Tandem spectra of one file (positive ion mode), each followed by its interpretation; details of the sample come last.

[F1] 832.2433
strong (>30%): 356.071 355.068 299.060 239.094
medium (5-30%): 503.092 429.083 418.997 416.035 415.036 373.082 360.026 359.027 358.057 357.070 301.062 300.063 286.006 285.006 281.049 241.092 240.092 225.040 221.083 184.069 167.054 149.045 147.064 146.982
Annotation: Reads as siloxane background ion. It comes off at 623 s.

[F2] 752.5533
strong (>30%): 184.072 [C5H15NO4P+]
medium (5-30%): 571.474 [C37H63O4+] 549.507 361.271 [C23H37O3+] 199.147 [C15H19+] 186.075 146.979
weak (<5%): 696.477 695.480 611.533 572.478 568.506 467.331 392.276 387.288 363.295 307.303 292.298 213.161 159.110 133.099 121.096 109.104 86.094
Annotation: Tentative composition C43H79NO7P+. A better scan would help confirm this. It comes off at 575 s.

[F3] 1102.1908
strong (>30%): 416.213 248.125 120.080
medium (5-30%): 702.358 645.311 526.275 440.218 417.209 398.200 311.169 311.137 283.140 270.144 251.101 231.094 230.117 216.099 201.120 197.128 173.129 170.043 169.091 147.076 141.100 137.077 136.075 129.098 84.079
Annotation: By mass alone: 84.079 C5H10N+. It comes off at 377 s.

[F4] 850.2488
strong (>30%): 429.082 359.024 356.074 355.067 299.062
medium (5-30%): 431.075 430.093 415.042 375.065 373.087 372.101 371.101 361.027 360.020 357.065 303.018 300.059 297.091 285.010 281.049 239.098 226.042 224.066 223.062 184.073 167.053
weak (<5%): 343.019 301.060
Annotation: Reads as siloxane background ion. It comes off at 602 s.

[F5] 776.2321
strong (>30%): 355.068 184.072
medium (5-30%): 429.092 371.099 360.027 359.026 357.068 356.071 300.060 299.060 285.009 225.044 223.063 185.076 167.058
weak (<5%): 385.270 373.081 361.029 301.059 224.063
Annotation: Reads as siloxane background ion. A better scan would help confirm this. It comes off at 581 s.

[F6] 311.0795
strong (>30%): 156.076 [C6H10N3O2+] 156.010 [C6H6NO2S+] 108.044 [C6H6NO+]
medium (5-30%): 311.077 [C12H15N4O4S+ precursor] 245.101 [C12H13N4O2+ (loss of H2O2S)] 230.079 218.021 173.057 157.078 155.068 154.060 [C6H8N3O2+] 141.052 92.049 [C6H6N+]
weak (<5%): 157.049 127.049 [C5H7N2O2+] 109.047
Annotation: Likely Sulfadimethoxine, COc1cc(NS(=O)(=O)c2ccc(N)cc2)nc(OC)n1 (C12H14N4O4S, [M+H]+). It comes off at 229 s.
Chance of each structure for C12H14N4O4S [M+H]+: 0.78 Sulfadimethoxine, COc1cc(NS(=O)(=O)c2ccc(N)cc2)nc(OC)n1; 0.09 sulphamoprine, COc1cc(OC)nc(NS(=O)(=O)c2ccc(N)cc2)n1; 0.05 Sulfadoxine, COc1ncnc(NS(=O)(=O)c2ccc(N)cc2)c1OC; 0.08 not listed

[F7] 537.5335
strong (>30%): 282.277 [C18H36NO+]
medium (5-30%): 365.162 363.168 300.306 299.302 [C18H39N2O+] 284.282 283.285 281.285 [C19H37O+]
weak (<5%): 348.252
Annotation: Tentatively N-[2-(hexadecanoylamino)ethyl]hexadecanamide, CCCCCCCCCCCCCCCC(=O)NCCNC(=O)CCCCCCCCCCCCCCC or a related isomer (C34H68N2O2, [M+H]+). Class: Fatty Acyls. It comes off at 602 s.
Chance of each structure for C34H68N2O2 [M+H]+: 0.43 N-[2-(hexadecanoylamino)ethyl]hexadecanamide, CCCCCCCCCCCCCCCC(=O)NCCNC(=O)CCCCCCCCCCCCCCC; 0.57 not listed

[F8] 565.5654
strong (>30%): 310.310 [C20H40NO+] 282.278 [C18H36NO+]
medium (5-30%): 327.332 [C20H43N2O+] 311.309 309.322 299.303 [C18H39N2O+] 283.283 281.292 [C18H37N2+]
weak (<5%): 312.325 [C20H42NO+] 310.268 300.308 284.292 [C18H38NO+] 282.212 281.270 243.888
Annotation: [M+H]+ of C36H72N2O2; probably N-[2-(hexadecanoylamino)ethyl]octadecanamide, CCCCCCCCCCCCCCCCCC(=O)NCCNC(=O)CCCCCCCCCCCCCCC or a near isomer. Class: Fatty Acyls. It comes off at 592 s.
Chance of each structure for C36H72N2O2 [M+H]+: 0.73 N-[2-(hexadecanoylamino)ethyl]octadecanamide, CCCCCCCCCCCCCCCCCC(=O)NCCNC(=O)CCCCCCCCCCCCCCC; 0.27 not listed

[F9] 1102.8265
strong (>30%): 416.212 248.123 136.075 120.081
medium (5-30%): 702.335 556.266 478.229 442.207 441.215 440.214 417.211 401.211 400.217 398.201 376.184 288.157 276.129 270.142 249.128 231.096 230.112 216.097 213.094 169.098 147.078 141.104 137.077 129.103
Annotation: By mass alone: 129.103 C6H13N2O+, 120.081 C8H10N+. It comes off at 372 s.

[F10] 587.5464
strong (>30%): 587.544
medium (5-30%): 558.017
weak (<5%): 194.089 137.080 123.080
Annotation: Ion formula C36H72N2NaO2+; adduct and structure open. Another ion of the same compound would help confirm this. It comes off at 558 s.

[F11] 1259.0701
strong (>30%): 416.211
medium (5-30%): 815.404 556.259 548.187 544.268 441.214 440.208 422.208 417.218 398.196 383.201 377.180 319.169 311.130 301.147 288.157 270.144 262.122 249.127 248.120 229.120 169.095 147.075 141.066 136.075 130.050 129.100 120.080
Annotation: By mass alone: 147.075 C5H11N2O3+, 130.050 C5H8NO3+, 120.080 C8H10N+. It comes off at 387 s.

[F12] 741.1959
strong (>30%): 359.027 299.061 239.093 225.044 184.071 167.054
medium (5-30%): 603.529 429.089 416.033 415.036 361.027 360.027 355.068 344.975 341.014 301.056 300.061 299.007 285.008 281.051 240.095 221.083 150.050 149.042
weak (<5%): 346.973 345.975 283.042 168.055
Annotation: Reads as siloxane background ion. It comes off at 581 s.

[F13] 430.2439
strong (>30%): 216.121 [C10H18NO4+] 159.064 [C7H11O4+]
medium (5-30%): 284.121 242.133 217.125 133.055 131.000 123.118 [C9H15+] 115.042 102.084
Annotation: Likely COC(=O)CCC(=O)OCCN1C(C)(C)CC(OC(=O)CCC(=O)OC)CC1(C)C (C21H35NO8, [M+H]+). It comes off at 201 s.
Chance of each structure for C21H35NO8 [M+H]+: 0.76 COC(=O)CCC(=O)OCCN1C(C)(C)CC(OC(=O)CCC(=O)OC)CC1(C)C; 0.24 not listed

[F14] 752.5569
strong (>30%): 184.072 [C5H15NO4P+]
medium (5-30%): 362.277 361.272 [C23H37O3+] 203.179 [C15H23+] 185.075
weak (<5%): 307.305 185.131 157.098 146.982 133.102 131.084
Annotation: Ion formula C43H79NO7P+; adduct and structure open. Class: Glycerophospholipids. A better scan would help confirm this. It comes off at 519 s.

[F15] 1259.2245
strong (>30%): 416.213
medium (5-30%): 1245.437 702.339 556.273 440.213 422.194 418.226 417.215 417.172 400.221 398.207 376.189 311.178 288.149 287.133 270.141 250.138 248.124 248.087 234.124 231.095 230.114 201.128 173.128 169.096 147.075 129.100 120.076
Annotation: By mass alone: 147.075 C5H11N2O3+. It comes off at 385 s.

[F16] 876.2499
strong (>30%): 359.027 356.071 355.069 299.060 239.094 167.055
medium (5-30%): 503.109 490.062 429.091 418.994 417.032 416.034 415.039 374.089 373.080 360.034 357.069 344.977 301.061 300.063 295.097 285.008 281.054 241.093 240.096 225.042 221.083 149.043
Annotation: Reads as siloxane background ion. It comes off at 623 s.

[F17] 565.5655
strong (>30%): 310.309 [C20H40NO+] 282.278 [C18H36NO+]
medium (5-30%): 327.336 [C20H43N2O+] 311.312 309.326 [C20H41N2+] 299.304 [C18H39N2O+] 283.283 281.294 [C18H37N2+]
weak (<5%): 565.568 [C36H73N2O2+ precursor] 328.334 300.308
Annotation: [M+H]+ of C36H72N2O2; probably N-[2-(hexadecanoylamino)ethyl]octadecanamide, CCCCCCCCCCCCCCCCCC(=O)NCCNC(=O)CCCCCCCCCCCCCCC or a near isomer. Class: Fatty Acyls. It comes off at 562 s.
Chance of each structure for C36H72N2O2 [M+H]+: 0.73 N-[2-(hexadecanoylamino)ethyl]octadecanamide, CCCCCCCCCCCCCCCCCC(=O)NCCNC(=O)CCCCCCCCCCCCCCC; 0.27 not listed

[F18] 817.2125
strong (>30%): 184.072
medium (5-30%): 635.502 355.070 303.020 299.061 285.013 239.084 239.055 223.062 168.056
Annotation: Reads as siloxane background ion. A better scan would help confirm this. It comes off at 605 s.

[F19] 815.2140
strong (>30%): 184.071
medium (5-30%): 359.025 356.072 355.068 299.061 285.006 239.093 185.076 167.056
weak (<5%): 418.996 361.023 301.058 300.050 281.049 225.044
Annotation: Reads as siloxane background ion. A better scan would help confirm this. It comes off at 602 s.

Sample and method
Sample origin: Homo sapiens
Instrument: maXis
Run details: material: plasma
Project: S aureus infection biomarkers
Keywords: GNPS, Metabolomics, plasma, human
